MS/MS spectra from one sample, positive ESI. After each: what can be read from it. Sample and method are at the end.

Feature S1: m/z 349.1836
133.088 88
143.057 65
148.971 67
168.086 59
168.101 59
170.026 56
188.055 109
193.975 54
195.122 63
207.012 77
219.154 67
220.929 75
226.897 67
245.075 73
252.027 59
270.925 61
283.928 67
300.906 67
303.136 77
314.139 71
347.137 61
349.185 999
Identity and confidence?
Tentative composition C14H30NaO8+. Another ion of the same compound would help confirm this. RT = 0.7 min

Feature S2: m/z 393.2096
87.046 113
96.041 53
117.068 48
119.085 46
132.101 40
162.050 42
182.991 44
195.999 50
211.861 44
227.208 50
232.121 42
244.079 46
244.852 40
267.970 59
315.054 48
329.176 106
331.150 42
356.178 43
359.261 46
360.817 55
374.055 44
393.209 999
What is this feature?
The ion is C16H34NaO9+. Another ion of the same compound would help confirm this. RT = 0.7 min

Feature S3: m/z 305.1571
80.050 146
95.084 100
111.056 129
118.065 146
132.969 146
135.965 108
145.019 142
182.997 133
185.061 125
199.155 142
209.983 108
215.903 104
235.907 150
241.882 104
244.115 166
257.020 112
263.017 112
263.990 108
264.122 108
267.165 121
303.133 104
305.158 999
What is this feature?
Tentative composition C12H26NaO7+. Another ion of the same compound would help confirm this. Much of the strong signal is not assigned to this ion. RT = 0.8 min

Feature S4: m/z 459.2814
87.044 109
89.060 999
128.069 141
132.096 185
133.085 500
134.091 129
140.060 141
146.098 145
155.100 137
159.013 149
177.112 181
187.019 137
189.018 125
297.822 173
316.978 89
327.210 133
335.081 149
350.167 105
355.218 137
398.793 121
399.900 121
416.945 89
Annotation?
[M+H]+ of C20H42O11; best candidate, uncertain: decaethylene glycol, OCCOCCOCCOCCOCCOCCOCCOCCOCCOCCO. RT = 0.9 min

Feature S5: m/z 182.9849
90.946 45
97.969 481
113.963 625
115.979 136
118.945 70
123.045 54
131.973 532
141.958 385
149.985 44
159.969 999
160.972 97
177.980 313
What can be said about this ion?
Likely inorganic or metal-containing ion. RT = 1.1 min

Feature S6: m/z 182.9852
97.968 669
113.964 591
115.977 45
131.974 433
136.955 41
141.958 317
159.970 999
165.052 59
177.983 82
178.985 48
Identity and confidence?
Likely inorganic or metal-containing ion. RT = 1.1 min

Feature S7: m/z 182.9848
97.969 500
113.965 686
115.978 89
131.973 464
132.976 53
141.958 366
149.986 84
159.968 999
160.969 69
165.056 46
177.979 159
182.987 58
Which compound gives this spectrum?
Likely inorganic or metal-containing ion. RT = 1.1 min

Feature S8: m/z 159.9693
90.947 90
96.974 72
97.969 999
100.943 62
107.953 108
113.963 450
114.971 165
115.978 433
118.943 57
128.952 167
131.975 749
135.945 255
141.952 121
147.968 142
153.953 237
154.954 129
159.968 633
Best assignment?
Likely inorganic or metal-containing ion. RT = 1.2 min

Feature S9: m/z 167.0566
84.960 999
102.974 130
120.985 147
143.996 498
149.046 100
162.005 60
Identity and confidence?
Tentative composition C6H7N4O2+. The call may need more than this one scan. Much of the strong signal is not assigned to this ion. RT = 1.3 min

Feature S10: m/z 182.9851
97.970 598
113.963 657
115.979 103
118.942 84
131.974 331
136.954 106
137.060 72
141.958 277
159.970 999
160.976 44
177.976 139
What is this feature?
Likely inorganic or metal-containing ion. RT = 1.3 min

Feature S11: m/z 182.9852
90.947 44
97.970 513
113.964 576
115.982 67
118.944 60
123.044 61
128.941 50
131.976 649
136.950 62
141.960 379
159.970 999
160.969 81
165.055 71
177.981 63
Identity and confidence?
Likely inorganic or metal-containing ion. RT = 1.3 min

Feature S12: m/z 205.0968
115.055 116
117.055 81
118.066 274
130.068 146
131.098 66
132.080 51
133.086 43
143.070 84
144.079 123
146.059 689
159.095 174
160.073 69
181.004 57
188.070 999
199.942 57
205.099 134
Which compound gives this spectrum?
Likely Tryptophan, NC(Cc1c[nH]c2ccccc12)C(=O)O (C11H12N2O2, [M+H]+). A better scan would help confirm this. RT = 1.4 min.
Peak assignments: 115.055 = C9H7+ loss of C2H6N2O2; 132.080 = C9H10N+ (piece *Cc1c[nH]c2ccccc12); 146.059 = C9H8NO+ loss of C2H5NO; 188.070 = C11H10NO2+ loss of NH3; 205.099 = C11H13N2O2+ precursor
Candidates for C11H12N2O2 [M+H]+, with the chance of each: Tryptophan, NC(Cc1c[nH]c2ccccc12)C(=O)O, p=0.77; other, p=0.23

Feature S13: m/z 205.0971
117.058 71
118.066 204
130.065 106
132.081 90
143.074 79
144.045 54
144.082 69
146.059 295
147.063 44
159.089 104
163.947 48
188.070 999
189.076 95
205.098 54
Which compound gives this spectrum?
Likely Tryptophan, NC(Cc1c[nH]c2ccccc12)C(=O)O (C11H12N2O2, [M+H]+). A better scan would help confirm this. RT = 1.4 min.
Peak assignments: 130.065 = C9H8N+ indolylmethyl (quinolinium); 132.081 = C9H10N+ (piece *Cc1c[nH]c2ccccc12); 144.045 = C9H6NO+ loss of C2H7NO; 146.059 = C9H8NO+ loss of C2H5NO; 188.070 = C11H10NO2+ loss of NH3; 205.098 = C11H13N2O2+ precursor
Candidates for C11H12N2O2 [M+H]+, with the chance of each: Tryptophan, NC(Cc1c[nH]c2ccccc12)C(=O)O, p=0.87; other, p=0.13

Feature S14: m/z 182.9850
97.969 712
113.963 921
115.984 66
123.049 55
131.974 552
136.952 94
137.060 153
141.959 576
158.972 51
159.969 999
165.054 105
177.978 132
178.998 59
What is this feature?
Likely inorganic or metal-containing ion. RT = 1.4 min

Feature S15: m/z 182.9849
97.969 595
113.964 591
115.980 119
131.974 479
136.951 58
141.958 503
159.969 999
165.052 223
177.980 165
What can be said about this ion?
Likely inorganic or metal-containing ion. RT = 1.5 min

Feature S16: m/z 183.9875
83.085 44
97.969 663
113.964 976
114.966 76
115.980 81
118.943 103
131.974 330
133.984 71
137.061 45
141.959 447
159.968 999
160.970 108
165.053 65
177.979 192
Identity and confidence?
Likely inorganic or metal-containing ion. RT = 1.5 min

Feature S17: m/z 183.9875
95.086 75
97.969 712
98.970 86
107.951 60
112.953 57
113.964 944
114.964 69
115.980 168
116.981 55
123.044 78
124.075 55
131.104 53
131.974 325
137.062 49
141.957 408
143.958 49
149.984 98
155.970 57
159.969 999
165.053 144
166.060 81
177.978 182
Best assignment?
Likely inorganic or metal-containing ion. RT = 1.5 min

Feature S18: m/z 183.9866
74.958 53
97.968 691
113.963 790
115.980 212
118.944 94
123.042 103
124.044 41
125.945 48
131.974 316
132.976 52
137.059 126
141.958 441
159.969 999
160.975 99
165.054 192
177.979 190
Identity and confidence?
Likely inorganic or metal-containing ion. RT = 1.5 min

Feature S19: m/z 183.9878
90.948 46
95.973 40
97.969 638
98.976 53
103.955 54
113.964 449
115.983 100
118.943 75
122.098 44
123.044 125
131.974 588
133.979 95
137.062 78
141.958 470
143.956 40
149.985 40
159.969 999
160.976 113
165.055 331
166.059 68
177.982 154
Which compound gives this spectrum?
Likely inorganic or metal-containing ion. RT = 1.5 min

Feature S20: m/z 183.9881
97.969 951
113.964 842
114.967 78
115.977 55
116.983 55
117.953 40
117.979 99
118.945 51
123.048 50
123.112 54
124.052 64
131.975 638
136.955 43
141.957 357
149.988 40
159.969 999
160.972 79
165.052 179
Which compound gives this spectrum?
Likely inorganic or metal-containing ion. RT = 1.6 min

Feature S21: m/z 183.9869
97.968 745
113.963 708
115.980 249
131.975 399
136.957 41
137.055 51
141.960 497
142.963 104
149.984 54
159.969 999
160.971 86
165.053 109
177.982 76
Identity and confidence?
Likely inorganic or metal-containing ion. RT = 1.6 min

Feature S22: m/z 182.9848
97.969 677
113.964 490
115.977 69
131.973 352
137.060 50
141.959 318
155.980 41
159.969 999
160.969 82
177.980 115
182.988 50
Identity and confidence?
Likely inorganic or metal-containing ion. RT = 1.6 min

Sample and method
Species: Homo sapiens
Instrument: maXis
Material: feces (swab extract)
Extract: 90% ethanol
Study: AMG 500 09202016
Tags: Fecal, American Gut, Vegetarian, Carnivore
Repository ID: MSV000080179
